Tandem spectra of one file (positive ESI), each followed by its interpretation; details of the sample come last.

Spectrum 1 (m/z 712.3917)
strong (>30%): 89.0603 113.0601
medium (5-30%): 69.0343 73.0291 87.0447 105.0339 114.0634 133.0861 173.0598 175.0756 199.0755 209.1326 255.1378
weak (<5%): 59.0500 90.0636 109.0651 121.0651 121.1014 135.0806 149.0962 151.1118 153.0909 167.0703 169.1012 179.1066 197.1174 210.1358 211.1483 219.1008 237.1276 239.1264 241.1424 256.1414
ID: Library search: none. No formula scored well. Fragments with one fitting formula: 113.0601 C6H9O2+, 89.0603 C4H9O2+, 87.0447 C4H7O2+, 73.0291 C3H5O2+, 69.0343 C4H5O+. Often a marker: 89.0603 (polyethylene glycol unit); isomers are possible. Elutes at 17.9 min.

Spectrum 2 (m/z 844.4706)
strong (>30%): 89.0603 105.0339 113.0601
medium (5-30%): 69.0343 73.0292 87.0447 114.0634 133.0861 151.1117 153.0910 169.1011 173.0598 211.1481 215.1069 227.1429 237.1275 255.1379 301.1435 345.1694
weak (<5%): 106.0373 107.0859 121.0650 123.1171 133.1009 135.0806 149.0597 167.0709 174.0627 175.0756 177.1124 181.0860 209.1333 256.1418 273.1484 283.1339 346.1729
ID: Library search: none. No formula scored well. Fragments with one fitting formula: 113.0601 C6H9O2+, 89.0603 C4H9O2+, 87.0447 C4H7O2+, 73.0292 C3H5O2+, 69.0343 C4H5O+. Often a marker: 89.0603 (polyethylene glycol unit); isomers are possible. Elutes at 17.9 min.

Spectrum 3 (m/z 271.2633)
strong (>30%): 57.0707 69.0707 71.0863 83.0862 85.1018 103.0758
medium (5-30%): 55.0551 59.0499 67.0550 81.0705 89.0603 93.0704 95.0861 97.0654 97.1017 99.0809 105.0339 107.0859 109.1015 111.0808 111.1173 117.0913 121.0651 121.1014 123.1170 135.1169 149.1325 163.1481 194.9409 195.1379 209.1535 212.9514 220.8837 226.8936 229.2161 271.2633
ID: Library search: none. No formula scored well. Fragments with one fitting formula: 117.0913 C6H13O2+, 111.1173 C8H15+, 103.0758 C5H11O2+, 99.0809 C6H11O+, 97.1017 C7H13+, 89.0603 C4H9O2+, 85.1018 C6H13+, 83.0862 C6H11+, 71.0863 C5H11+, 69.0707 C5H9+, 67.0550 C5H7+, 59.0499 C3H7O+. Often a marker: 89.0603 (polyethylene glycol unit); isomers are possible. Elutes at 17.8 min.

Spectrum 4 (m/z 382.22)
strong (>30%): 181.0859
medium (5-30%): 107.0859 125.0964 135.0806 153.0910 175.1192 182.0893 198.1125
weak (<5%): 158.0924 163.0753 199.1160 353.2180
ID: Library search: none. No formula scored well. Fragments with one fitting formula: 125.0964 C8H13O+, 107.0859 C8H11+. Elutes at 17.8 min.

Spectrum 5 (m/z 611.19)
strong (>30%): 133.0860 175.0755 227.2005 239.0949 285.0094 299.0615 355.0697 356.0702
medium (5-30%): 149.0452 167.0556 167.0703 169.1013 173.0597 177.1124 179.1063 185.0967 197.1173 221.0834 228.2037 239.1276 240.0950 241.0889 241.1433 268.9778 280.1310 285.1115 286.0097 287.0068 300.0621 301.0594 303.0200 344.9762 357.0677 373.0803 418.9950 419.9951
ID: Reads as siloxane background ion. Elutes at 18.0 min.

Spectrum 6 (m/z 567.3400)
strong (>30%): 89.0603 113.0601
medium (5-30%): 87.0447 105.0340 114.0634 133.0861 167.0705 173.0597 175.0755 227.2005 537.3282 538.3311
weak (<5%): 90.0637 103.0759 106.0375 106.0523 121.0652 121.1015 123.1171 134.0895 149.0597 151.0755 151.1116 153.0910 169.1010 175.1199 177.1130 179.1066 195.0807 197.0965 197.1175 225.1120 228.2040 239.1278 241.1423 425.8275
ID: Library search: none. No formula scored well. Fragments with one fitting formula: 113.0601 C6H9O2+, 89.0603 C4H9O2+, 87.0447 C4H7O2+. Often a marker: 89.0603 (polyethylene glycol unit); isomers are possible. Elutes at 17.8 min.

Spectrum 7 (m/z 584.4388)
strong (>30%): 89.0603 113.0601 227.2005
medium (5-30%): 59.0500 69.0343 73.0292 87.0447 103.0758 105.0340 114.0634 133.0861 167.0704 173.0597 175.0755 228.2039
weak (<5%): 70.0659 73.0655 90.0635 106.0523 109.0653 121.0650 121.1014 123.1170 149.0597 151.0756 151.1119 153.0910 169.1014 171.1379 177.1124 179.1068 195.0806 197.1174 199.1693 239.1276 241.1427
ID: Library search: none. No formula scored well. Fragments with one fitting formula: 113.0601 C6H9O2+, 103.0758 C5H11O2+, 89.0603 C4H9O2+, 87.0447 C4H7O2+, 73.0292 C3H5O2+, 69.0343 C4H5O+. Often a marker: 89.0603 (polyethylene glycol unit); isomers are possible. Elutes at 17.8 min.

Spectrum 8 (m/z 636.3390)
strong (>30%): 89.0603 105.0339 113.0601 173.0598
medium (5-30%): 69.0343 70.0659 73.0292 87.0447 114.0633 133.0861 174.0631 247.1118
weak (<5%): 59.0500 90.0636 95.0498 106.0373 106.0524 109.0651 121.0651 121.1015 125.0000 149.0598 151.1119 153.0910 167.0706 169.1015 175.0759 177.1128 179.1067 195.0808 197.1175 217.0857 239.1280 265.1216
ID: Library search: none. No formula scored well. Fragments with one fitting formula: 113.0601 C6H9O2+, 89.0603 C4H9O2+, 87.0447 C4H7O2+, 73.0292 C3H5O2+, 70.0659 C4H8N+, 69.0343 C4H5O+. Often a marker: 89.0603 (polyethylene glycol unit); isomers are possible. Elutes at 17.9 min.

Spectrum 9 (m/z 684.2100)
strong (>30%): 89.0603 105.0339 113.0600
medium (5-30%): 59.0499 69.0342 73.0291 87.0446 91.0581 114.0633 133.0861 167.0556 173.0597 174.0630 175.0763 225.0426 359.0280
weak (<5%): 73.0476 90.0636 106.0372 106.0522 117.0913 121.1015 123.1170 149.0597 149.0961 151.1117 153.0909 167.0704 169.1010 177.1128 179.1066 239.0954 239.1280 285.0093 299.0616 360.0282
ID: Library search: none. No formula scored well. Fragments with one fitting formula: 113.0600 C6H9O2+, 89.0603 C4H9O2+, 87.0446 C4H7O2+, 73.0291 C3H5O2+, 69.0342 C4H5O+, 59.0499 C3H7O+. Often a marker: 89.0603 (polyethylene glycol unit); isomers are possible. Elutes at 17.9 min.

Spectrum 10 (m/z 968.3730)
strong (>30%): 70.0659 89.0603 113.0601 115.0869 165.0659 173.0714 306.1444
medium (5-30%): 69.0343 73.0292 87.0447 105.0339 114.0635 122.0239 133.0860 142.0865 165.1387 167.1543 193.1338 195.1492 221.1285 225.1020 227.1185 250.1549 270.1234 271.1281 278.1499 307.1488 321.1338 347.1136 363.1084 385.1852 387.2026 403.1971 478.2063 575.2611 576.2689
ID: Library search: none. No formula scored well. Fragments with one fitting formula: 142.0865 C7H12NO2+, 115.0869 C5H11N2O+, 113.0601 C6H9O2+, 89.0603 C4H9O2+, 87.0447 C4H7O2+, 73.0292 C3H5O2+, 70.0659 C4H8N+, 69.0343 C4H5O+. Often a marker: 89.0603 (polyethylene glycol unit), 70.0659 (proline immonium); isomers are possible. Elutes at 17.9 min.

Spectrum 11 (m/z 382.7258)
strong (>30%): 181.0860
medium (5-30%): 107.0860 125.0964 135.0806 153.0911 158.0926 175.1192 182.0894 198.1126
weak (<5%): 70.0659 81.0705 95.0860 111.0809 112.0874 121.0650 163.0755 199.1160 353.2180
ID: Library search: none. No formula scored well. Fragments with one fitting formula: 135.0806 C9H11O+, 125.0964 C8H13O+, 107.0860 C8H11+. Elutes at 17.8 min.

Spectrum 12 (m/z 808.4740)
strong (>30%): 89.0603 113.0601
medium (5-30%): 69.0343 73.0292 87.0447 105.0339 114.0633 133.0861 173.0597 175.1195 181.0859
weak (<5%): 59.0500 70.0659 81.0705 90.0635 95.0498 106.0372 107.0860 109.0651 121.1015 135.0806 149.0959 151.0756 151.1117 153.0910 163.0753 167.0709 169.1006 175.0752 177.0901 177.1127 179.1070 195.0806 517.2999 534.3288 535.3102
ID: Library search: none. No formula scored well. Fragments with one fitting formula: 113.0601 C6H9O2+, 89.0603 C4H9O2+, 87.0447 C4H7O2+, 73.0292 C3H5O2+, 69.0343 C4H5O+. Often a marker: 89.0603 (polyethylene glycol unit); isomers are possible. Elutes at 17.8 min.

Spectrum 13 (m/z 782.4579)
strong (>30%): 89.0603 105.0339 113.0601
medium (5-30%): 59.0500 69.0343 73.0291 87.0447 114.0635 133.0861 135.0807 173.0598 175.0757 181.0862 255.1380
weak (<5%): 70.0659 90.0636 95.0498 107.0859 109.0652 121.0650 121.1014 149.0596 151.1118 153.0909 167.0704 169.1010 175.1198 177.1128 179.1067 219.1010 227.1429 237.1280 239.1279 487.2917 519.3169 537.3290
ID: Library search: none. No formula scored well. Fragments with one fitting formula: 135.0807 C9H11O+, 113.0601 C6H9O2+, 89.0603 C4H9O2+, 87.0447 C4H7O2+, 73.0291 C3H5O2+, 69.0343 C4H5O+, 59.0500 C3H7O+. Often a marker: 89.0603 (polyethylene glycol unit); isomers are possible. Elutes at 17.8 min.

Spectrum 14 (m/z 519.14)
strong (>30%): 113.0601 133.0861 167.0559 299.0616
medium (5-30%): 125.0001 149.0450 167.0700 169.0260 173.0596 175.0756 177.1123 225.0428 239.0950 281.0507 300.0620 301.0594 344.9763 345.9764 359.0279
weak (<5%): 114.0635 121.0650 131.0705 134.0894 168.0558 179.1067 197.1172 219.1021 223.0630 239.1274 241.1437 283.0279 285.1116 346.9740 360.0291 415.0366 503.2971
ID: Reads as metal adduct ion. A better scan would help confirm this. Elutes at 17.8 min.

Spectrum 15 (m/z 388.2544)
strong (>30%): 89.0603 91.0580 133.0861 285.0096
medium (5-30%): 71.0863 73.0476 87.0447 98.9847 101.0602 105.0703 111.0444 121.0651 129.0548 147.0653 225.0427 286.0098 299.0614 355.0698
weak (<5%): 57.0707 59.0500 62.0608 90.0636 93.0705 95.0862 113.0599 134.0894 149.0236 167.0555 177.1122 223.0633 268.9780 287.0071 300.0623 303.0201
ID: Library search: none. No formula scored well. Fragments with one fitting formula: 129.0548 C6H9O3+, 121.0651 C8H9O+, 111.0444 C6H7O2+, 105.0703 C8H9+, 101.0602 C5H9O2+, 89.0603 C4H9O2+, 87.0447 C4H7O2+, 71.0863 C5H11+. Often a marker: 89.0603 (polyethylene glycol unit); isomers are possible. Elutes at 17.9 min.

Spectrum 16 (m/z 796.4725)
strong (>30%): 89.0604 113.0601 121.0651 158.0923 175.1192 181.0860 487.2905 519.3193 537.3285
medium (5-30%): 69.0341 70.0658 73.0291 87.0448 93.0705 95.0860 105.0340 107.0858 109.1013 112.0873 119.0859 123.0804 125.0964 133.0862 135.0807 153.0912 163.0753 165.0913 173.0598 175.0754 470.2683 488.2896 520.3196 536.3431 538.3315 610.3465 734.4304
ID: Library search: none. No formula scored well. Fragments with one fitting formula: 135.0807 C9H11O+, 125.0964 C8H13O+, 121.0651 C8H9O+, 119.0859 C9H11+, 113.0601 C6H9O2+, 112.0873 C5H10N3+, 109.1013 C8H13+, 107.0858 C8H11+, 95.0860 C7H11+, 93.0705 C7H9+, 89.0604 C4H9O2+, 87.0448 C4H7O2+, 73.0291 C3H5O2+, 70.0658 C4H8N+, 69.0341 C4H5O+. Often a marker: 89.0604 (polyethylene glycol unit), 70.0658 (proline immonium); isomers are possible. Elutes at 17.8 min.

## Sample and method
Organism or sample type: Theonella swinhoei
Mass spectrometer: Q Exactive
Material: whole sponge
Strain: yellow chemotype
Project: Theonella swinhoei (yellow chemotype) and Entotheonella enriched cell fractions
